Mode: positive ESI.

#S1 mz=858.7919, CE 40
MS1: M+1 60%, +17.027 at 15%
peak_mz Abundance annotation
67.0551 0.40 C5H7+
69.0707 0.15 C5H9+
71.0865 0.25 C5H11+
79.0551 0.26 C6H7+
81.0707 0.30 C6H9+
83.0863 0.15 C6H11+
85.1020 0.14 C6H13+
91.0550 0.17 C7H7+
93.0706 0.31 C7H9+
95.0863 0.35 C7H11+
97.0656 0.07 C6H9O+
97.1020 0.07 C7H13+
105.0707 0.09 C8H9+
107.0862 0.15 C8H11+
109.1018 0.14 C8H13+
121.1018 0.12 C9H13+
131.0863 0.06 C10H11+
240.2690 0.12
301.7915 0.08
313.2740 0.46
573.4904 0.20 C37H65O4+
601.5207 1.00
Best ion formula, uncertain: C55H104NO5+. This scan alone may not settle the call. Confidence 0.77. RT 673 s.

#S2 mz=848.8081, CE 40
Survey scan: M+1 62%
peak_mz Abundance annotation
67.0552 0.38 C5H7+
69.0708 1.00 C5H9+
71.0864 0.56 C5H11+
79.0551 0.13 C6H7+
81.0708 0.41 C6H9+
83.0864 0.79 C6H11+
85.1020 0.34 C6H13+
93.0706 0.14 C7H9+
95.0863 0.41 C7H11+
97.1020 0.55 C7H13+
109.1018 0.18 C8H13+
111.1175 0.20 C8H15+
121.1018 0.16 C9H13+
123.1175 0.08 C9H15+
135.1178 0.08 C10H15+
301.7720 0.08
549.5245 0.53
561.5246 0.23
563.5389 0.33
575.5414 0.58
577.5553 0.52
589.5597 0.13 C39H73O3+
Best ion formula, uncertain: C54H106NO5+. RT 674 s.

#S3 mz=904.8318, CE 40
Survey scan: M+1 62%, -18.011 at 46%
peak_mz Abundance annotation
67.0551 0.40 C5H7+
69.0708 0.46 C5H9+
71.0864 0.24 C5H11+
79.0551 0.12 C6H7+
81.0707 0.46 C6H9+
83.0863 0.32 C6H11+
85.1020 0.13 C6H13+
88.1128 0.13
93.0706 0.14 C7H9+
95.0862 0.52 C7H11+
97.1019 0.19 C7H13+
107.0861 0.07 C8H11+
109.1017 0.20 C8H13+
111.1172 0.06 C8H15+
121.1016 0.13 C9H13+
123.1172 0.08 C9H15+
135.1172 0.09 C10H15+
549.4886 0.07
577.5201 0.71
603.5353 0.25
605.5513 1.00
631.5671 0.55
The ion is C57H110NO6+. Class: Glycerolipids. Confidence 1.00. RT 675 s.

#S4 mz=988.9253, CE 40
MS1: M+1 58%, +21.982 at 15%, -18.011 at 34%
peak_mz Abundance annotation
85.1020 0.13 C6H13+
88.1129 0.04
102.1284 1.00
Best ion formula, uncertain: C63H122NO6+. Confidence 0.80. RT 675 s.

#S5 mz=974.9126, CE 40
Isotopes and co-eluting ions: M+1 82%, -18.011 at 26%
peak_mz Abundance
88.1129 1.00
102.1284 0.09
Best ion formula, uncertain: C62H120NO6+. Confidence 0.82. RT 675 s.

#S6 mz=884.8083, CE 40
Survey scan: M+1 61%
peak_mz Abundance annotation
67.0551 0.56 C5H7+
69.0707 0.34 C5H9+
71.0865 0.21 C5H11+
79.0551 0.43 C6H7+
81.0707 0.52 C6H9+
83.0863 0.21 C6H11+
91.0550 0.33 C7H7+
93.0706 0.49 C7H9+
95.0863 0.46 C7H11+
97.1018 0.15 C7H13+
105.0706 0.14 C8H9+
107.0861 0.22 C8H11+
109.1017 0.17 C8H13+
119.0860 0.11 C9H11+
121.1015 0.19 C9H13+
135.1171 0.12 C10H15+
240.2692 0.11 C16H34N+
313.2741 0.21
339.2901 0.34
599.5047 0.58
601.5202 0.27
627.5359 1.00
Best ion formula, uncertain: C57H106NO5+. This scan alone may not settle the call. Confidence 0.69. RT 675 s.

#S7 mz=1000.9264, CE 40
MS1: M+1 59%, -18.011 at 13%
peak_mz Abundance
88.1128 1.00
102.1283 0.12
Best ion formula, uncertain: C64H122NO6+. Class: Glycerolipids. Confidence 0.83. RT 676 s.

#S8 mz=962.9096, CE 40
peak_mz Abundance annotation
67.0551 0.04 C5H7+
69.0708 0.06 C5H9+
71.0864 0.08 C5H11+
74.0973 0.08
81.0707 0.05 C6H9+
83.0863 0.04 C6H11+
85.1020 0.15 C6H13+
102.1284 1.00
617.5876 0.13
Best ion formula, uncertain: C61H120NO6+. This scan alone may not settle the call. Confidence 0.83. The spectrum may be mixed. RT 676 s.

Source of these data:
Species: Homo sapiens; Rickettsia parkeri
MS platform: Thermo Q Exactive HF hybrid Orbitrap
Study design: Human A549 lung cells were infected with the obligate intracellular bacterium Rickettsia parkeri or mock-infected, and analysed by metabolomics and lipidomics after 4 days. The aim was to find host metabolic pathways depleted in infected cells that match pathways predicted to be lost in Rickettsiaceae.
Strain: A549
Treatment: Rickettsia parkeri infection
Time: 4 days
Material: A549 cells
Project: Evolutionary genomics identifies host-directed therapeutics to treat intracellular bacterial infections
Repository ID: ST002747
